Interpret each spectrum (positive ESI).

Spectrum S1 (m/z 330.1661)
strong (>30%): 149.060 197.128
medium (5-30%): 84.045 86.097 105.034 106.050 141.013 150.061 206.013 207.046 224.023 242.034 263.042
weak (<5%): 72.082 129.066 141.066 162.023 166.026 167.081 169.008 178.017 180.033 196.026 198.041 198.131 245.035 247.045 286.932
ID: By mass alone: 106.050 C3H8NO3+, 86.097 C5H12N+, 84.045 C4H6NO+. It comes off at 67 s.

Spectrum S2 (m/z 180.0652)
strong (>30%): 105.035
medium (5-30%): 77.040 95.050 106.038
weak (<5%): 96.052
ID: Ion formula C9H10NO3+; adduct and structure open. This scan alone may not settle the call. It comes off at 76 s.

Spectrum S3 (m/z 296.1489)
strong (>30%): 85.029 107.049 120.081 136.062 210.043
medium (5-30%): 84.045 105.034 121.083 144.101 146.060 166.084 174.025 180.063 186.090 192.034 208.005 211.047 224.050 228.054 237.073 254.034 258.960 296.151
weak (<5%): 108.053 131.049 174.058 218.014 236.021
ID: Ion formula probably C15H22NO5+. It comes off at 78 s.
Fragment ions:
84.045 C4H6NO+
85.029 C4H5O2+
105.034 C7H5O+
107.049 C7H7O+
120.081 C8H10N+
131.049 C9H7O+
144.101 C7H14NO2+
146.060 C9H8NO+
296.151 C15H22NO5+ (precursor)

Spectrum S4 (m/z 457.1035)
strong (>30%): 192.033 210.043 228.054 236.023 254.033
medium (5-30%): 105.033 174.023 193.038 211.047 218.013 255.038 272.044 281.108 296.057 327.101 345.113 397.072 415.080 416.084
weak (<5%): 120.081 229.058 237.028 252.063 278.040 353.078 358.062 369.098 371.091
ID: Tentative formulas, best first: C20H22N2NaO7S+ (score 0.10, explains 97%). It comes off at 80 s.

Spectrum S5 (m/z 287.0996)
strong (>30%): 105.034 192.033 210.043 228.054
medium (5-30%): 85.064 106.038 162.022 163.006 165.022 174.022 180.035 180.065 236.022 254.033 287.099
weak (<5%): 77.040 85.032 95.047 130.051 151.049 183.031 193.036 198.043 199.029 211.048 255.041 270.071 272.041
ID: Phenylacetylglutamine, NC(=O)CCC(NC(=O)Cc1ccccc1)C(=O)O; C13H16N2O4, [M+Na]+. No standard was run. Much of the strong signal is not assigned to this ion. It comes off at 88 s.

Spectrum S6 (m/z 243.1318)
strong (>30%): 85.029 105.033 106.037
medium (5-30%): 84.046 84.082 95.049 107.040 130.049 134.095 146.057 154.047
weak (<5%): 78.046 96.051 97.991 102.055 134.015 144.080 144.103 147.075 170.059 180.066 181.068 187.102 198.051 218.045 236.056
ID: By mass alone: 130.049 C5H8NO3+. It comes off at 88 s.

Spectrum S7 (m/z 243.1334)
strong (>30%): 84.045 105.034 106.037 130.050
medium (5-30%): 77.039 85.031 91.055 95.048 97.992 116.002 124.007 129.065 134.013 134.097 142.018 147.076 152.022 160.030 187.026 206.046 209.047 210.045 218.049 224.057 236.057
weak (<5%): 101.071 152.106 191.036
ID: C11H19N2O4+; most likely C11H18N2O4 as [M+H]+. No structure assigned. This scan alone may not settle the call. It comes off at 94 s.
Fragment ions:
77.039 C6H5+
84.045 C4H6NO+
91.055 C7H7+
101.071 C4H9N2O+
105.034 C7H5O+
129.065 C5H9N2O2+
130.050 C5H8NO3+
134.097 C9H12N+
147.076 C5H11N2O3+
152.106 C9H14NO+
Chance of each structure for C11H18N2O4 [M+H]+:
5-amino-2-(hex-2-enoylamino)-5-oxopentanoic acid, CCCC=CC(=O)NC(CCC(N)=O)C(=O)O (in silico) 16%
other 84%

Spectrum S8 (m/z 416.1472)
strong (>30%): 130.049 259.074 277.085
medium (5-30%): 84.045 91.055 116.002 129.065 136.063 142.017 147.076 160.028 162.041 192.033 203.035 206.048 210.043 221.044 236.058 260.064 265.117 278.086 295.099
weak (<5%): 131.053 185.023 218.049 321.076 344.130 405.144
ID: By mass alone: 130.049 C5H8NO3+, 129.065 C5H9N2O2+, 91.055 C7H7+. It comes off at 96 s.

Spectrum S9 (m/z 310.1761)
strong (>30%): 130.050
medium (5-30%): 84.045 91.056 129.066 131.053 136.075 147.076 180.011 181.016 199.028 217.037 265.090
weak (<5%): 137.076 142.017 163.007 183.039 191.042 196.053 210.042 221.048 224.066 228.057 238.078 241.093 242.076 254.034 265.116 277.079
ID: Ion formula probably C15H24N3O4+. It comes off at 97 s.
Fragment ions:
84.045 C4H6NO+
129.066 C5H9N2O2+
130.050 C5H8NO3+
136.075 C8H10NO+
147.076 C5H11N2O3+
224.066 C9H10N3O4+

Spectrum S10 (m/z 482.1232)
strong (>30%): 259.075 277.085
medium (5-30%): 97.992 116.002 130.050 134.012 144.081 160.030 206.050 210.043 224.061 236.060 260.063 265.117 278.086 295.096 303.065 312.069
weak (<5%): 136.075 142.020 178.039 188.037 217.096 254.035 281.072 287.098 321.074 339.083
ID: By mass alone: 144.081 C10H10N+, 130.050 C5H8NO3+. It comes off at 97 s.

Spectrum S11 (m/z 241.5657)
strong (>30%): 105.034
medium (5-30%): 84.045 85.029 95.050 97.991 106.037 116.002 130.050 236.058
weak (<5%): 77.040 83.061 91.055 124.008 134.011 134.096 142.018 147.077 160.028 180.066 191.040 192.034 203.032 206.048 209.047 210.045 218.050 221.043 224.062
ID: No confident match or formula. It comes off at 99 s.

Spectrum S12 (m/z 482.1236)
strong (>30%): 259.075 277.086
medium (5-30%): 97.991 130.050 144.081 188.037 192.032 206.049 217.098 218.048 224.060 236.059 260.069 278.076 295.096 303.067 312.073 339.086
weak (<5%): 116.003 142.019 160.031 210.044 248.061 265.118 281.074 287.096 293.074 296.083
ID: By mass alone: 144.081 C10H10N+, 130.050 C5H8NO3+. It comes off at 99 s.

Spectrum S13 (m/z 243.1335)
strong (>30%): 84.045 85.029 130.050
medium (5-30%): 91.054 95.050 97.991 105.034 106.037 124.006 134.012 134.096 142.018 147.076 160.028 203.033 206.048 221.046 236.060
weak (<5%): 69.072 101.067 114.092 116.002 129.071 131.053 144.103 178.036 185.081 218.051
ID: Ion formula probably C11H19N2O4+. Likely class: Carboxylic acids and derivatives. It comes off at 103 s.
Fragment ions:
84.045 C4H6NO+
85.029 C4H5O2+
91.054 C7H7+
95.050 C6H7O+
105.034 C7H5O+
114.092 C6H12NO+
130.050 C5H8NO3+
134.096 C9H12N+
144.103 C7H14NO2+
147.076 C5H11N2O3+
185.081 C9H13O4+
Chance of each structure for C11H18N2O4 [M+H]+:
5-amino-2-(hex-2-enoylamino)-5-oxopentanoic acid, CCCC=CC(=O)NC(CCC(N)=O)C(=O)O (in silico) 11%
other 89%

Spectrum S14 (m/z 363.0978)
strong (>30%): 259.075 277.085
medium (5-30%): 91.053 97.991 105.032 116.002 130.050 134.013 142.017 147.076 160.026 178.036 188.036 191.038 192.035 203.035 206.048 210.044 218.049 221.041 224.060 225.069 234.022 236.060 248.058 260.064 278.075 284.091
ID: By mass alone: 147.076 C5H11N2O3+, 130.050 C5H8NO3+. It comes off at 104 s.

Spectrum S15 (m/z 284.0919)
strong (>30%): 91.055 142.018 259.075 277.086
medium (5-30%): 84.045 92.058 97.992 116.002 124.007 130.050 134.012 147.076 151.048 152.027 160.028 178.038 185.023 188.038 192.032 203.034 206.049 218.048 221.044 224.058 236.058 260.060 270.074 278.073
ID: By mass alone: 147.076 C5H11N2O3+, 130.050 C5H8NO3+, 91.055 C7H7+, 84.045 C4H6NO+. It comes off at 107 s.

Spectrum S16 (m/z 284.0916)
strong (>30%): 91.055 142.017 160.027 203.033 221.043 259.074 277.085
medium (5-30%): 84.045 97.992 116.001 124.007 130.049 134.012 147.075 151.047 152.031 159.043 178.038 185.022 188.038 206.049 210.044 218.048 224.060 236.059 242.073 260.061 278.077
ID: By mass alone: 130.049 C5H8NO3+, 91.055 C7H7+, 84.045 C4H6NO+. It comes off at 108 s.

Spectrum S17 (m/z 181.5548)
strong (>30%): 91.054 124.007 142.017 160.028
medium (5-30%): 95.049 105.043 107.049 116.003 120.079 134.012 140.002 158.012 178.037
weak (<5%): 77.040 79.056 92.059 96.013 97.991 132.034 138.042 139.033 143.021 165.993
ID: Not annotated. It comes off at 109 s.

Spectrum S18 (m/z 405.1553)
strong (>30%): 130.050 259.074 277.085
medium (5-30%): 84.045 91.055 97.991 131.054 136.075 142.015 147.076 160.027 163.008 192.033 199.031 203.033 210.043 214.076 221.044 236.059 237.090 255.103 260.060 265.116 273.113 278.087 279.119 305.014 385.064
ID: Mass differences fit C5H8O4 to 273.113. By mass alone: 147.076 C5H11N2O3+, 130.050 C5H8NO3+, 91.055 C7H7+, 84.045 C4H6NO+. It comes off at 114 s.

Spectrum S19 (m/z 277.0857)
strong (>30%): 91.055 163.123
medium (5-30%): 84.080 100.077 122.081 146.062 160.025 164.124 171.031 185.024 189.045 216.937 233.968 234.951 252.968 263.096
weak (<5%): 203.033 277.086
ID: Ion formula probably C18H13O3+. May be an in-source fragment. Much of the strong signal is not assigned to this ion. It comes off at 118 s.

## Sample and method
Organism: Homo sapiens
Acquired on: impact
Preparation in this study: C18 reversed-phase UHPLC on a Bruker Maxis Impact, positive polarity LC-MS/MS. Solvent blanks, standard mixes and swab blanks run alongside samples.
Material: Urine
Clinical group: non-type 1 diabetes
Method: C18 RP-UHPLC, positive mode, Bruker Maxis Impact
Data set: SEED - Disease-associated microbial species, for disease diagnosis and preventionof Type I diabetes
